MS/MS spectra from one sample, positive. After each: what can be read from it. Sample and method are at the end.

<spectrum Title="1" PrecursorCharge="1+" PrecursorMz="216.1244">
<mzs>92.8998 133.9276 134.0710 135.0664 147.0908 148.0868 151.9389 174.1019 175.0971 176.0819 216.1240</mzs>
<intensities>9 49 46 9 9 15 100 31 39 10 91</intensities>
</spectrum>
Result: Best ion formula, uncertain: C11H14N5+. Another ion of the same compound would help confirm this. Retention 11.7 min.

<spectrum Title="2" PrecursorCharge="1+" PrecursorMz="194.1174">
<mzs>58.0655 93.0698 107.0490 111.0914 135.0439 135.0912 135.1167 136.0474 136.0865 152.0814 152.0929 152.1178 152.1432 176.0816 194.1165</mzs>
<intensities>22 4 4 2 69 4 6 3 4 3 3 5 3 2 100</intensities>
<annotation>"C3H8N+" "C7H9+" "C7H7O+" "" "C8H7O2+" "" "C10H15+" "" "" "" "" "" "" "" "precursor"</annotation>
</spectrum>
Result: Ion C11H16NO2+, likely [M+H]+ of C11H15NO2; structure open. A better scan would help confirm this. Confidence 0.80. Retention 11.8 min.
Ranked candidates for C11H15NO2 [M+H]+: Butyl 4-aminobenzoate, CCCCOC(=O)c1ccc(N)cc1: 0.20; CNC(C)Cc1cccc(C(=O)O)c1 (in silico): 0.03; not listed: 0.77

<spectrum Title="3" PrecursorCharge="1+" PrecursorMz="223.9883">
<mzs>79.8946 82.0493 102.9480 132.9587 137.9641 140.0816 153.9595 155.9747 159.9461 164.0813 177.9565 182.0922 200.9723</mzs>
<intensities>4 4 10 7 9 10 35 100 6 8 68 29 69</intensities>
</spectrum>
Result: Reads as inorganic or metal-containing ion. Confidence 0.80. Retention 11.7 min.

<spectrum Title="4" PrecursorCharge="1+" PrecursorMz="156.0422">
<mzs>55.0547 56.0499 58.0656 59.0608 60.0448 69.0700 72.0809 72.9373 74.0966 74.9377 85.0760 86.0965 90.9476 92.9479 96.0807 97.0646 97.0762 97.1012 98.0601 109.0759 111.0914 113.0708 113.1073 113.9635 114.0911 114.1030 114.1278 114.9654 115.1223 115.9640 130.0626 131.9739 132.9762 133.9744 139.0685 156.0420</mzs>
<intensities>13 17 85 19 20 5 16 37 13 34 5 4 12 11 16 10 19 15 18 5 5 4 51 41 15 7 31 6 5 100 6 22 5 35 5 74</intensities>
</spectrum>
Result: Reads as inorganic or metal-containing ion. A better scan would help confirm this. Confidence 0.78. Retention 11.8 min.

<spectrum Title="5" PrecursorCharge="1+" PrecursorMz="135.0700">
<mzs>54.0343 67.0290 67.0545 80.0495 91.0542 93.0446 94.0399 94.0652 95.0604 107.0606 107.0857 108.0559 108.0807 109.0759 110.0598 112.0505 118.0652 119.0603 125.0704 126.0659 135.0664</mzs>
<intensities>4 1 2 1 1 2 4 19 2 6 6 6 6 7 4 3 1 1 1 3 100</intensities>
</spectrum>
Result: Small ions: 67.0545 C5H7+. No formula scored well. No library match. Retention 11.7 min.

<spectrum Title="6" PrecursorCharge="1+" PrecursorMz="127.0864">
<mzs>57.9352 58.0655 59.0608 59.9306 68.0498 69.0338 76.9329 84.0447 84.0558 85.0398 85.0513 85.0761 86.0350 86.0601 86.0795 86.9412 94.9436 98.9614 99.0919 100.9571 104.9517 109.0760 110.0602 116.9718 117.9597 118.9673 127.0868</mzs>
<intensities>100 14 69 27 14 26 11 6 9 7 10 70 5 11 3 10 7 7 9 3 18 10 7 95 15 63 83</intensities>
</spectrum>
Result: Ion C6H11N2O+, likely [M+H]+ of C6H10N2O; structure open. Retention 11.8 min.

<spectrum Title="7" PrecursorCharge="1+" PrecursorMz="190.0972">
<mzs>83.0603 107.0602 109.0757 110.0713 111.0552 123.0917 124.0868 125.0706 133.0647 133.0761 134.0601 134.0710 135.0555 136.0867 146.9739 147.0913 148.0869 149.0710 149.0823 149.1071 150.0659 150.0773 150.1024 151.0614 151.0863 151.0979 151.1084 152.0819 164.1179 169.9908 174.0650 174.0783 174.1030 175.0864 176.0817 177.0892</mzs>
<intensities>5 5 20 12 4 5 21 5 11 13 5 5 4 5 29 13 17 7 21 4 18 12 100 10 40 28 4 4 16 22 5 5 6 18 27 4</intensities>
<annotation>"C4H7N2+" "C6H7N2+" "C6H9N2+" "C5H8N3+" "C5H7N2O+" "C7H11N2+" "C6H10N3+" "C6H9N2O+" "C9H9O+" "C8H9N2+" "C8H8NO+" "" "" "C7H10N3+" "" "C9H11N2+" "C8H10N3+" "C8H9N2O+" "" "" "C7H8N3O+" "" "" "" "C8H11N2O+" "" "" "C7H10N3O+" "" "" "" "" "" "" "C9H10N3O+" ""</annotation>
</spectrum>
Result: The ion is C10H12N3O+. A better scan would help confirm this. Confidence 0.91. Retention 11.8 min.

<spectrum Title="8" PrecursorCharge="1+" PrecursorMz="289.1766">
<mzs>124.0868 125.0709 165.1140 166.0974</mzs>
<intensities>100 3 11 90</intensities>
<annotation>"C6H10N3+" "" "C8H13N4+" "C8H12N3O+"</annotation>
</spectrum>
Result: Ion C14H21N6O+, likely [M+H]+ of C14H20N6O; structure open. A better scan would help confirm this. Confidence 0.80. Retention 11.8 min.

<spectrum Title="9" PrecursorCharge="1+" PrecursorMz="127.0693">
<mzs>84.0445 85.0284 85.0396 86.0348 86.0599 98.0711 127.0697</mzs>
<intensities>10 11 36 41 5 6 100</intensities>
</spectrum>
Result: No formula scored well. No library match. Retention 11.7 min.

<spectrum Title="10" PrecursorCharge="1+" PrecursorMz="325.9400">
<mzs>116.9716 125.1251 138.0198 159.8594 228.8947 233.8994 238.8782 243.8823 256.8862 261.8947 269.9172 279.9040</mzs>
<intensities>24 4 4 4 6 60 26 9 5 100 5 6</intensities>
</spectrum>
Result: Reads as inorganic or metal-containing ion. Confidence 0.80. Retention 11.7 min.

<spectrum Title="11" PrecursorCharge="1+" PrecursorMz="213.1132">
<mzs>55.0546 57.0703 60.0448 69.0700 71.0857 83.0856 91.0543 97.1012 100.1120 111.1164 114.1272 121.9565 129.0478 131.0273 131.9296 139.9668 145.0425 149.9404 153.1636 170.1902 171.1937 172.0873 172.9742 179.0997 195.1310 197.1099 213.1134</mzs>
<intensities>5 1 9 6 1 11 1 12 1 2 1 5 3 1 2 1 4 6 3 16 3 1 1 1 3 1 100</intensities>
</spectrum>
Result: Reads as inorganic or metal-containing ion. A better scan would help confirm this. Confidence 0.78. Retention 11.8 min.

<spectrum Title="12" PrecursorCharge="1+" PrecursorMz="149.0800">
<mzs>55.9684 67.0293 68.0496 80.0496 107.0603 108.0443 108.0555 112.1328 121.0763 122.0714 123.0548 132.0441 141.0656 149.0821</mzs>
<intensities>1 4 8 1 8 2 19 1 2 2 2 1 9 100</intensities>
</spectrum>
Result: Small ions: 108.0555 C5H6N3+, 80.0496 C5H6N+, 68.0496 C4H6N+, 67.0293 C3H3N2+. No formula scored well. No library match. Retention 11.7 min.

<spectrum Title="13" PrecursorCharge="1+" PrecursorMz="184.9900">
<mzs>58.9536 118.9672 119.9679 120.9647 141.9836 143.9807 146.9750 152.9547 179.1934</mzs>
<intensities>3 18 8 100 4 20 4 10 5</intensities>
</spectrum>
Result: Reads as inorganic or metal-containing ion. Confidence 0.80. Retention 11.7 min.

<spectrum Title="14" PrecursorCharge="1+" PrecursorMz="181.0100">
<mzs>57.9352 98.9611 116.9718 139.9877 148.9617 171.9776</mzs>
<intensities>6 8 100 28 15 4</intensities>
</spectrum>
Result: Reads as inorganic or metal-containing ion. Confidence 0.80. Retention 11.6 min.

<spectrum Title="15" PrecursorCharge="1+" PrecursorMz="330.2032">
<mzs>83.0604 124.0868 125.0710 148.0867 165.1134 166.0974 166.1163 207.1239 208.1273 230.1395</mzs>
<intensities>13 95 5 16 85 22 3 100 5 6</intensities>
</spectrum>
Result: Small ions: 166.0974 C8H12N3O+, 165.1134 C8H13N4+, 124.0868 C6H10N3+, 83.0604 C4H7N2+. No formula scored well. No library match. Retention 11.8 min.

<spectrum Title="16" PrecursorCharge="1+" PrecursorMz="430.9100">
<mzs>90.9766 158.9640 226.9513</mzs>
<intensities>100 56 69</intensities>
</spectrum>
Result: Reads as inorganic or metal-containing ion. Confidence 0.80. Retention 11.8 min.

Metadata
Sample origin: Homo sapiens
Instrument: Q Exactive
Clinical group: sleep deprivation
Method: C18 positive mode Q Exactive
Sampling clock time: 11:15
Extract: methanol-water (4:1)
Material: blood plasma
Time: Visit1
Title: ONR Primary - Human-Plasma
